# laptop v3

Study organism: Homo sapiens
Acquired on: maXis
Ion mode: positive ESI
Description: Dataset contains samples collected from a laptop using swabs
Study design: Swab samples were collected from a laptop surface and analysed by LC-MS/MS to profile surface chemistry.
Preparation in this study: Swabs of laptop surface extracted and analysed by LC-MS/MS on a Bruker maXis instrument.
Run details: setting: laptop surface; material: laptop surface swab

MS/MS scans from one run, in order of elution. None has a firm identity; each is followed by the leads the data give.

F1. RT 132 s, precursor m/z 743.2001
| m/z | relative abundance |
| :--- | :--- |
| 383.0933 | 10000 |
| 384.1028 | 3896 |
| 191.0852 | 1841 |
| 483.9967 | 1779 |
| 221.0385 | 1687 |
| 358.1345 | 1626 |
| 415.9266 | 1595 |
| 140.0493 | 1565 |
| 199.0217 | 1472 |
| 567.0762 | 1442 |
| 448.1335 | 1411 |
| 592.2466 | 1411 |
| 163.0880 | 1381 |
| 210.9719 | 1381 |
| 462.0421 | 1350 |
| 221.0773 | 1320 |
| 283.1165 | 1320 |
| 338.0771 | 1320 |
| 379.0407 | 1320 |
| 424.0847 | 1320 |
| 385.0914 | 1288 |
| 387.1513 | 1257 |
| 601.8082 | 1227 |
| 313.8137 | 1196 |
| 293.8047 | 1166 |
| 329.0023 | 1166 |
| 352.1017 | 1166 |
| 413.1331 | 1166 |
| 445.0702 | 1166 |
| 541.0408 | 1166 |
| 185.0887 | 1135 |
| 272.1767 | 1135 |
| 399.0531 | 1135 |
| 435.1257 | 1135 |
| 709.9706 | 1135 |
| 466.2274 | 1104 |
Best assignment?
Ion formula probably C30H40NaO20+.
Assigned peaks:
  541.0408 C19H18NaO17+
  462.0421 C18H15NaO13+•
  387.1513 C14H27O12+
  352.1017 C13H20O11+•
  272.1767 C18H24O2+•
  221.0773 C10H14NaO4+
  210.9719 C4H3O10+
  199.0217 C6H8NaO6+
  191.0852 C15H11+

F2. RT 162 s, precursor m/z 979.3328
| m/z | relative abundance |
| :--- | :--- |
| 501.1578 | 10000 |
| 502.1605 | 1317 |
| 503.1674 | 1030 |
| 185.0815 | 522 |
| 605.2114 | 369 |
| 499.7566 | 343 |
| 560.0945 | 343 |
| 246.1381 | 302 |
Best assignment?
Ion formula probably C40H60NaO26+. A better scan would help confirm this.
Assigned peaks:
  185.0815 C9H13O4+

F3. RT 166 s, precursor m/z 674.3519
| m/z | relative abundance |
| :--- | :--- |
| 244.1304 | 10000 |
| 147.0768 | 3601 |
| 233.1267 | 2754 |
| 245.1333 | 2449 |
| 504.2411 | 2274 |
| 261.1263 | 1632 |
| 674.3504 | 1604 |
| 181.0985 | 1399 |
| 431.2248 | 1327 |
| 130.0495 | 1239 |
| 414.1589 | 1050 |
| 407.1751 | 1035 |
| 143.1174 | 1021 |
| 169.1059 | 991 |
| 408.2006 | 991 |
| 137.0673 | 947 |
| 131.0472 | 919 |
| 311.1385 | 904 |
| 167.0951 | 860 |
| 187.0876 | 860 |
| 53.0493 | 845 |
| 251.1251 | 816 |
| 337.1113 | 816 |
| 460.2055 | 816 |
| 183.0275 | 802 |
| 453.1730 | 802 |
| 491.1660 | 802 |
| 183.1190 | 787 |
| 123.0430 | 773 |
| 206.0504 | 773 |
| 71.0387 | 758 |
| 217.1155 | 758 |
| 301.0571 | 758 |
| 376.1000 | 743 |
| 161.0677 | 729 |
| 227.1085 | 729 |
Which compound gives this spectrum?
Ion formula probably C32H48N7O9+. A better scan would help confirm this.
Structure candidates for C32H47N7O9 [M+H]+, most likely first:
  CC(N)C(=O)NC(C(=O)N1CCCC1C(=O)NC(Cc1ccc(O)cc1)C(=O)N1CCCC1C(=O)NC(CCC(N)=O)C(=O)O)C(C)C (0.13)
  not listed (0.87)
Assigned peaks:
  674.3504 C32H48N7O9+ precursor
  453.1730 C18H25N6O8+
  407.1751 C15H27N4O9+
  376.1000 C14H14N7O6+
  311.1385 C18H19N2O3+
  261.1263 C19H17O+
  187.0876 C11H11N2O+
  161.0677 C4H9N4O3+
  147.0768 C5H11N2O3+
  143.1174 C7H15N2O+
  130.0495 C5H8NO3+

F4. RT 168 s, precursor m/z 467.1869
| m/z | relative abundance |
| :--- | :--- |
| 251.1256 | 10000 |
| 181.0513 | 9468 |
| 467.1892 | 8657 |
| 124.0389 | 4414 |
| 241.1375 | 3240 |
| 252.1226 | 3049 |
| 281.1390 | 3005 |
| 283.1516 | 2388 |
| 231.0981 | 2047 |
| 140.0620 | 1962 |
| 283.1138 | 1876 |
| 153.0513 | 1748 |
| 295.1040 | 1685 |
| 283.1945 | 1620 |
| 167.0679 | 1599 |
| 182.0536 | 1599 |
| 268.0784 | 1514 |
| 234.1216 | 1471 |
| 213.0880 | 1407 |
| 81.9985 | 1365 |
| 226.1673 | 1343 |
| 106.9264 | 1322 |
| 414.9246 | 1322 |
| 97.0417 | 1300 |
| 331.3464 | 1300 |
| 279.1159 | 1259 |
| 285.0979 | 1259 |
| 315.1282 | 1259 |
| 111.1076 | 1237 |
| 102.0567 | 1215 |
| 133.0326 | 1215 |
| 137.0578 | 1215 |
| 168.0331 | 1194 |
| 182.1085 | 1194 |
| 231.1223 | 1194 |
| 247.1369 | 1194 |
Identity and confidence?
Ion formula probably C21H32NaO10+. This ion alone may not settle the call.

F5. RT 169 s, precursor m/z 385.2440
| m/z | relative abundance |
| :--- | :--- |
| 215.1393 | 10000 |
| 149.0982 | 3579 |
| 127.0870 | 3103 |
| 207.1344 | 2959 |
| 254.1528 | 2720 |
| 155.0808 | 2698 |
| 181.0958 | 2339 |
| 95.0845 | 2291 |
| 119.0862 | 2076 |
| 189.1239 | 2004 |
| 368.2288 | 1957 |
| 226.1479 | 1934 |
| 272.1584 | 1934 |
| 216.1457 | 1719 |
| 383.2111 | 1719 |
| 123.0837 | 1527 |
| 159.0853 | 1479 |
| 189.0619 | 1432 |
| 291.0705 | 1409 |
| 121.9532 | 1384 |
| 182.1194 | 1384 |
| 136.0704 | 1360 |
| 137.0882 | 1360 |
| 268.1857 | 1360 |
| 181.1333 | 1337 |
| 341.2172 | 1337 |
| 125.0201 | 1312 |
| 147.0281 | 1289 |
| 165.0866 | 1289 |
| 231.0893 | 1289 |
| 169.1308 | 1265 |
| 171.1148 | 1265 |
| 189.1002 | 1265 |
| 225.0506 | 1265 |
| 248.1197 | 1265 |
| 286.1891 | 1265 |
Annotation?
Ion formula probably C18H33N4O5+.
Assigned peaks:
  341.2172 C16H29N4O4+
  268.1857 C10H26N3O5+
  254.1528 C17H20NO+
  215.1393 C10H19N2O3+
  207.1344 C8H19N2O4+
  189.1239 C8H17N2O3+
  189.0619 C5H9N4O4+
  181.1333 C10H17N2O+
  165.0866 C5H13N2O4+
  155.0808 C7H11N2O2+
  147.0281 C5H7O5+
  127.0870 C6H11N2O+
  119.0862 C9H11+
  95.0845 C7H11+

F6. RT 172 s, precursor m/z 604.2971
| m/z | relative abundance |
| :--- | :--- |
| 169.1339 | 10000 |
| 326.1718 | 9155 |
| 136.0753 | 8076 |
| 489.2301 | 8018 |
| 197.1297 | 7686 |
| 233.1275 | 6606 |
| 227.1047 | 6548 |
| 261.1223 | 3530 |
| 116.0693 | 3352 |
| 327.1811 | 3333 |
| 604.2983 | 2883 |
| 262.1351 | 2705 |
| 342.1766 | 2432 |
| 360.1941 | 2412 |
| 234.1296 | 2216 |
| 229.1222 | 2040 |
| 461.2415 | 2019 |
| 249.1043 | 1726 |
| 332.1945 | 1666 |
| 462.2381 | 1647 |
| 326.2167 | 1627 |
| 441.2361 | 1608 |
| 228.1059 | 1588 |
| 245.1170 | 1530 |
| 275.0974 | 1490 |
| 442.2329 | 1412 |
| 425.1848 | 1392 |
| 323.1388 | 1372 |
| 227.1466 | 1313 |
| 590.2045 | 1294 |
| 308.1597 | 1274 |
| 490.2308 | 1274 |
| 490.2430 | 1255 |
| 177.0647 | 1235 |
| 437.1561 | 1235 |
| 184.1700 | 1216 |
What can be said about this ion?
[M+H]+ of C29H41N5O9; probably beta-casochemotide-1, CC(C)C(NC(=O)C1CCCN1C(=O)C(N)Cc1ccc(O)cc1)C(=O)NC(CCC(=O)O)C(=O)N1CCCC1C(=O)O or a near isomer.
Structure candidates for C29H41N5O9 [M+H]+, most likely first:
  beta-casochemotide-1, CC(C)C(NC(=O)C1CCCN1C(=O)C(N)Cc1ccc(O)cc1)C(=O)NC(CCC(=O)O)C(=O)N1CCCC1C(=O)O (0.74)
  not listed (0.26)
Assigned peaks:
  604.2983 C29H42N5O9+ precursor
  462.2381 C27H32N3O4+
  442.2329 C24H32N3O5+
  437.1561 C20H25N2O9+
  425.1848 C27H25N2O3+
  326.1718 C15H24N3O5+
  323.1388 C19H19N2O3+
  308.1597 C15H22N3O4+
  275.0974 C9H15N4O6+
  261.1223 C14H17N2O3+
  245.1170 C15H17O3+
  233.1275 C13H17N2O2+
  229.1222 C15H17O2+
  227.1047 C13H13N3O+•
  184.1700 C11H22NO+
  169.1339 C9H17N2O+
  136.0753 C8H10NO+

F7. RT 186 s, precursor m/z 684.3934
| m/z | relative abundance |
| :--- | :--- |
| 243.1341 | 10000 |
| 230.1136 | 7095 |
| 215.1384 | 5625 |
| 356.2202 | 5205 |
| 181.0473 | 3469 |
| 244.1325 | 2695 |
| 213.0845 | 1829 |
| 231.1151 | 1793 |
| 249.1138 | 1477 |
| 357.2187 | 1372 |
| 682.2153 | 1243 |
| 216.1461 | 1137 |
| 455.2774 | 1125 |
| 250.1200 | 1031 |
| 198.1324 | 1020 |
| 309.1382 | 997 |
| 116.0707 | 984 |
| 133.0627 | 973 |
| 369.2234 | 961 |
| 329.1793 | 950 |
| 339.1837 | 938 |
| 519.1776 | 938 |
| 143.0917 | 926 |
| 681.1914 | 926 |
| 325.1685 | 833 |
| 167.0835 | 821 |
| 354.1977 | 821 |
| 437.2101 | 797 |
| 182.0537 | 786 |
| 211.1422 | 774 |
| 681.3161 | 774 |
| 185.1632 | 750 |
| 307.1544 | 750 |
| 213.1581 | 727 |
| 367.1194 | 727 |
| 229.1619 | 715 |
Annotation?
C31H54N7O10+; most likely C31H53N7O10 as [M+H]+. No structure assigned. A better scan would help confirm this.
Assigned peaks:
  437.2101 C18H33N2O10+
  357.2187 C21H29N2O3+
  339.1837 C24H23N2+
  325.1685 C23H21N2+
  309.1382 C22H17N2+
  249.1138 C15H13N4+
  244.1325 C15H18NO2+
  216.1461 C8H18N5O2+
  215.1384 C10H19N2O3+
  116.0707 C5H10NO2+

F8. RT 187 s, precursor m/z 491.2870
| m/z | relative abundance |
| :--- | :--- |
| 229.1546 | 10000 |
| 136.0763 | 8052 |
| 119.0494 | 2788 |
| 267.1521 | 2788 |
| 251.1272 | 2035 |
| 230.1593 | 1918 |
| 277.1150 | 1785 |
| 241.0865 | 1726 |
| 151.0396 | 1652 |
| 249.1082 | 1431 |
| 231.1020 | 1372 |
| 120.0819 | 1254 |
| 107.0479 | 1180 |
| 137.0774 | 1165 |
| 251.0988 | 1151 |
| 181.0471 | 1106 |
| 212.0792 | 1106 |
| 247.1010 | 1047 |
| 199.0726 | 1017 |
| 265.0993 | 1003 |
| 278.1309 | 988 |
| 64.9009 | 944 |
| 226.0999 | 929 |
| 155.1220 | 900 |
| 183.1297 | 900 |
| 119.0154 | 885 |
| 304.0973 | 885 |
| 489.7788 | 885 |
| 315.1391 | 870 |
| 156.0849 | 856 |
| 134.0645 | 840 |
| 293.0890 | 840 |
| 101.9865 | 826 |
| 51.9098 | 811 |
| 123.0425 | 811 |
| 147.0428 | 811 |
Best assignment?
Ion formula probably C25H39N4O6+.
Structure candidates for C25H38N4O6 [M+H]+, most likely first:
  tyrosyl-l-valyl-l-prolyl-l-leucine, CC(C)CC(NC(=O)C1CCCN1C(=O)C(NC(=O)C(N)Cc1ccc(O)cc1)C(C)C)C(=O)O (0.29)
  not listed (0.71)
Assigned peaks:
  315.1391 C22H19O2+
  293.0890 C12H13N4O5+
  277.1150 C9H17N4O6+
  265.0993 C21H13+
  251.1272 C14H19O4+
  251.0988 C7H15N4O6+
  249.1082 C9H17N2O6+
  241.0865 C15H13O3+
  231.1020 C14H15O3+
  229.1546 C11H21N2O3+
  212.0792 C9H12N2O4+•
  181.0471 C7H7N3O3+•
  151.0396 C8H7O3+
  136.0763 C8H10NO+
  119.0494 C8H7O+
  107.0479 C5H5N3+•

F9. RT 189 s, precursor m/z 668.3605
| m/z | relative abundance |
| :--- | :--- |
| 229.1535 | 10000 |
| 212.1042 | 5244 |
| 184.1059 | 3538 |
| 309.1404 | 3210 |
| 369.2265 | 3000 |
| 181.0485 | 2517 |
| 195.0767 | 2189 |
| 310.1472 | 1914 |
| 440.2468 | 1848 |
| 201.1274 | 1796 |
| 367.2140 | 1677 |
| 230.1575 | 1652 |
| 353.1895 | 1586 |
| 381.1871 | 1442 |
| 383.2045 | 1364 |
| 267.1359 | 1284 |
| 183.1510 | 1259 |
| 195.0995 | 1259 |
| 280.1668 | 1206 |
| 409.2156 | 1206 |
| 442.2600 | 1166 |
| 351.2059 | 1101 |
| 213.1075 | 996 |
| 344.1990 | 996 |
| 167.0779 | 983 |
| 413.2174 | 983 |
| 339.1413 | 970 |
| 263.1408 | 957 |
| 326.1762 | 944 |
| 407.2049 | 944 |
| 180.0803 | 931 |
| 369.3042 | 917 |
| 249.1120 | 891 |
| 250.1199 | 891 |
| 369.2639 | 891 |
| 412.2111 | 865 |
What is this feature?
C30H50N7O10+; most likely C30H49N7O10 as [M+H]+. No structure assigned. Likely class: Peptidomimetics. A better scan would help confirm this.
Assigned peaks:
  412.2111 C24H30NO5+
  409.2156 C17H33N2O9+
  351.2059 C22H27N2O2+
  310.1472 C8H20N7O6+
  267.1359 C14H15N6+
  201.1274 C14H17O+
  195.0995 C7H11N6O+
  195.0767 C9H11N2O3+
  184.1059 C6H12N6O+•
  181.0485 C9H9O4+
  180.0803 C13H10N+

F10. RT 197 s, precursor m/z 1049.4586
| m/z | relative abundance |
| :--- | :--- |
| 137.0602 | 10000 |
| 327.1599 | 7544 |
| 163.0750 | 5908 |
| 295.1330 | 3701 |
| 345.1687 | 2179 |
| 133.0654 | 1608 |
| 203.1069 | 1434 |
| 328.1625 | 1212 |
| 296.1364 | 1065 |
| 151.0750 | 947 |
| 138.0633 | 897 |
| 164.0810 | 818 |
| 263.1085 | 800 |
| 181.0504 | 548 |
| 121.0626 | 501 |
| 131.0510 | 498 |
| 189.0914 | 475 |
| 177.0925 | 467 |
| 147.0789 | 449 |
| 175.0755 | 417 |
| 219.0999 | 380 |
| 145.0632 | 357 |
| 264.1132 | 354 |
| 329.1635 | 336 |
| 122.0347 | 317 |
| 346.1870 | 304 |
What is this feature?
Ion formula probably C52H73O22+.
Structure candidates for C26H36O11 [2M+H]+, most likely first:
  Secoisolariciresinol monoglucoside, COc1cc(CC(CO)C(COC2OC(CO)C(O)C(O)C2O)Cc2ccc(O)c(OC)c2)ccc1O (0.30)
  COc1cc(CC(CO)C(CO)Cc2ccc(OC3OC(CO)C(O)C(O)C3O)c(OC)c2)ccc1O (0.03)
  not listed (0.67)
Assigned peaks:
  345.1687 C20H25O5+
  327.1599 C20H23O4+
  295.1330 C19H19O3+
  203.1069 C13H15O2+
  189.0914 C12H13O2+
  181.0504 C9H9O4+
  175.0755 C11H11O2+
  163.0750 C10H11O2+
  151.0750 C9H11O2+
  137.0602 C8H9O2+
  133.0654 C9H9O+

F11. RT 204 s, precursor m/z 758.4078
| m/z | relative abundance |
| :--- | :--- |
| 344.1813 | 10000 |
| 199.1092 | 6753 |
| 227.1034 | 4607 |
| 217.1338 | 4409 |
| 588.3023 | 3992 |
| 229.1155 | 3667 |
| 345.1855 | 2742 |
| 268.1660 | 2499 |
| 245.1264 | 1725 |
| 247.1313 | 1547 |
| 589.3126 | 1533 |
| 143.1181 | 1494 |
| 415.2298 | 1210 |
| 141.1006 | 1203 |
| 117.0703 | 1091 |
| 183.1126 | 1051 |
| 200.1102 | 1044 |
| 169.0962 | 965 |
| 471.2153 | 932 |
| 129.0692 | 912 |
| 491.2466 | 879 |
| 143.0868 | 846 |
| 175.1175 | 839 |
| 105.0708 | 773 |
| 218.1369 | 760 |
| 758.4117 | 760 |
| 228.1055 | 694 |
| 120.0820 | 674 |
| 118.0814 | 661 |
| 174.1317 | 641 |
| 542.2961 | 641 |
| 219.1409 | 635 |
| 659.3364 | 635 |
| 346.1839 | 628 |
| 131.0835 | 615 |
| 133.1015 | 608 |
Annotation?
C37H56N7O10+; most likely C37H55N7O10 as [M+H]+. No structure assigned.
Structure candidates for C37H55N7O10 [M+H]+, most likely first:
  CC(NC(=O)C(N)C(C)C)C(=O)N1CCCC1C(=O)NC(Cc1ccccc1)C(=O)N1CCCC1C(=O)NC(CCC(=O)O)C(=O)NC(C(=O)O)C(C)C (in silico) (0.15)
  not listed (0.85)
Assigned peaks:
  758.4117 C37H56N7O10+ precursor
  659.3364 C32H47N6O9+
  471.2153 C25H31N2O7+
  268.1660 C13H22N3O3+
  229.1155 C5H17N4O6+
  217.1338 C13H17N2O+
  199.1092 C12H13N3+•
  183.1126 C9H15N2O2+
  169.0962 C8H13N2O2+
  143.1181 C7H15N2O+
  133.1015 C10H13+
  129.0692 C10H9+
  117.0703 C9H9+
  105.0708 C8H9+

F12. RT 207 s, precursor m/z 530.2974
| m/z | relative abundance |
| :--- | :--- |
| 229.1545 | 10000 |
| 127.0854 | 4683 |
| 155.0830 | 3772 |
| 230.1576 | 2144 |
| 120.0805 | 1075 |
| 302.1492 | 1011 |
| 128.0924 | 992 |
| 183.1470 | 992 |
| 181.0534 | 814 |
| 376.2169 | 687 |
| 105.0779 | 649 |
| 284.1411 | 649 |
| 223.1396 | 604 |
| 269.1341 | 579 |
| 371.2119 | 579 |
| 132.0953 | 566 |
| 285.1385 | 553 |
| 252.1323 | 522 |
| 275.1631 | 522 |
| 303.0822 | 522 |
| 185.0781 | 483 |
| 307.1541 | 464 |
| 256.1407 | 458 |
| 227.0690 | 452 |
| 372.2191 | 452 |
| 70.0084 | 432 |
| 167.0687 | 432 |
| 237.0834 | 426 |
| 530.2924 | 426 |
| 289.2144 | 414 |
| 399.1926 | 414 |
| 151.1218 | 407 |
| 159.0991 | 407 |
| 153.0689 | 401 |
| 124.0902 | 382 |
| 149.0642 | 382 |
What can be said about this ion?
Ion formula probably C27H40N5O6+.
Structure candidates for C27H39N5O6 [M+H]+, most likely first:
  CCC(C)C(NC(=O)C1CCCN1C(=O)C(Cc1ccccc1)NC(=O)C1CCCN1C(=O)CN)C(=O)O (0.20)
  CC(C)CC(NC(=O)C1CCCN1C(=O)C(Cc1ccccc1)NC(=O)C1CCCN1C(=O)CN)C(=O)O (0.07)
  CCC(C)C(NC(=O)C1CCCN1C(=O)CNC(=O)C1CCCN1C(=O)C(N)Cc1ccccc1)C(=O)O (0.04)
  not listed (0.69)
Assigned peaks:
  530.2924 C27H40N5O6+ precursor
  399.1926 C22H27N2O5+
  376.2169 C15H30N5O6+
  371.2119 C25H27N2O+
  302.1492 C16H20N3O3+
  285.1385 C20H17N2+
  275.1631 C17H23O3+
  269.1341 C21H17+
  256.1407 C10H18N5O3+
  237.0834 C6H13N4O6+
  229.1545 C11H21N2O3+
  223.1396 C7H19N4O4+
  153.0689 C12H9+
  151.1218 C9H15N2+
  120.0805 C8H10N+

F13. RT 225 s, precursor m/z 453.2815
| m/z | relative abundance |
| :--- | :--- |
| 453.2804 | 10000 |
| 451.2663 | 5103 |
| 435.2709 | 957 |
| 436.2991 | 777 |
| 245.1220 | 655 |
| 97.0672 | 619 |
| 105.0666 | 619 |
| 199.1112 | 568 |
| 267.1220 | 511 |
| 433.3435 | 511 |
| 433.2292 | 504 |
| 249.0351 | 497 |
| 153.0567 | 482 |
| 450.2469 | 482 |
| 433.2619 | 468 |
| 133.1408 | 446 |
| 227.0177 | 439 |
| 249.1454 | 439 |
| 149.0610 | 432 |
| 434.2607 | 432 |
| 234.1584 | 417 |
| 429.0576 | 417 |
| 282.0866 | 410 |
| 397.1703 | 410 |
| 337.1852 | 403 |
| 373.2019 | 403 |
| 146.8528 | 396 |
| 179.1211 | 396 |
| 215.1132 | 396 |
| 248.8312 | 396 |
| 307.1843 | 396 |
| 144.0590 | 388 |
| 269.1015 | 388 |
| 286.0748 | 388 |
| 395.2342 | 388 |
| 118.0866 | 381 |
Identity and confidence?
Mass differences fit H2O to 435.2709. By mass alone: 118.0866 C5H12NO2+. Formula: undetermined. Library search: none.

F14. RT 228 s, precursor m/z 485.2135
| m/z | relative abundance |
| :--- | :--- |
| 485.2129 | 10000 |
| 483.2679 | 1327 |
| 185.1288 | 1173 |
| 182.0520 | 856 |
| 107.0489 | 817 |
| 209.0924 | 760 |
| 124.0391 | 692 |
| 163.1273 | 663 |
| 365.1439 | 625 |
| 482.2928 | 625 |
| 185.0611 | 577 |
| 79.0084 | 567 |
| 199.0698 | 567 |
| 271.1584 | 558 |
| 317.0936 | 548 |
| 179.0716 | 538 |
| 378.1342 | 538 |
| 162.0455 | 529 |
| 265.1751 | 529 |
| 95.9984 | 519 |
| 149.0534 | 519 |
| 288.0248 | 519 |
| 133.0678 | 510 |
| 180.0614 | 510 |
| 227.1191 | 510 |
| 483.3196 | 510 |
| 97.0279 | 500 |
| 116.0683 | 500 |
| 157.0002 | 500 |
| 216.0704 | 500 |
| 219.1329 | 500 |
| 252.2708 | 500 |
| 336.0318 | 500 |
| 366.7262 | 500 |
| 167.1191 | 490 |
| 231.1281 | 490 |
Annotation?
The ion is C25H34NaO8+. This ion alone may not settle the call.

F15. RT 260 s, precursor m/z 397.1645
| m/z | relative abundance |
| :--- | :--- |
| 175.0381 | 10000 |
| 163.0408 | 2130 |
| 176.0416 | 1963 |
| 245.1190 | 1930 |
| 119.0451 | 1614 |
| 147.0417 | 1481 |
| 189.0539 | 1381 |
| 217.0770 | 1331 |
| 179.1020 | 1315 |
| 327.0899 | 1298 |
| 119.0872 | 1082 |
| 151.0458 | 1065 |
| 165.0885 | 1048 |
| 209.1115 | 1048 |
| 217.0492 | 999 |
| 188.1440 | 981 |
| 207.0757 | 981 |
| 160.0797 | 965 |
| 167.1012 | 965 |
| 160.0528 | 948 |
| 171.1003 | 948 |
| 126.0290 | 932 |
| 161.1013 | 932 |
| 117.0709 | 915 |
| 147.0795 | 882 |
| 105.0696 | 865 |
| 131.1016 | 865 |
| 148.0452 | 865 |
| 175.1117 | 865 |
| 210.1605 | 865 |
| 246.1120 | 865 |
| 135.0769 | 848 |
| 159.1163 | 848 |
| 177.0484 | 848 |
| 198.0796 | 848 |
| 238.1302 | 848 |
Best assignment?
Ion formula probably C23H25O6+. A better scan would help confirm this. Much of the strong signal is not assigned to this ion.

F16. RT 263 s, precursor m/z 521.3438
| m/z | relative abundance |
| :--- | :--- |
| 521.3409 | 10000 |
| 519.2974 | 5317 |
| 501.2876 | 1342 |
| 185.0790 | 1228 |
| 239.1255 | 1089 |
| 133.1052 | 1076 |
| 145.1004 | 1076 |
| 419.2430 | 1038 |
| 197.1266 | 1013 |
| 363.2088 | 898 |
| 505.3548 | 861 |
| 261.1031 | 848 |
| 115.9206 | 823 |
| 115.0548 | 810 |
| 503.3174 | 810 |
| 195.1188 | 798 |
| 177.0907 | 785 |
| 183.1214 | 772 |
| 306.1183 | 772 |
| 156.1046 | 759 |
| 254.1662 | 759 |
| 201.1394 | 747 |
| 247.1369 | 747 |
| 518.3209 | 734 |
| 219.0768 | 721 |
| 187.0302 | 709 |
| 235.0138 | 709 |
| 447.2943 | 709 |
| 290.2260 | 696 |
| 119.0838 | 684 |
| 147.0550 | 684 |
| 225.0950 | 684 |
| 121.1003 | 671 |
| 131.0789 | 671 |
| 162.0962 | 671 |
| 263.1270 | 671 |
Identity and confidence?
By mass alone: 145.1004 C11H13+, 115.0548 C9H7+. Formula: undetermined. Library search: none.
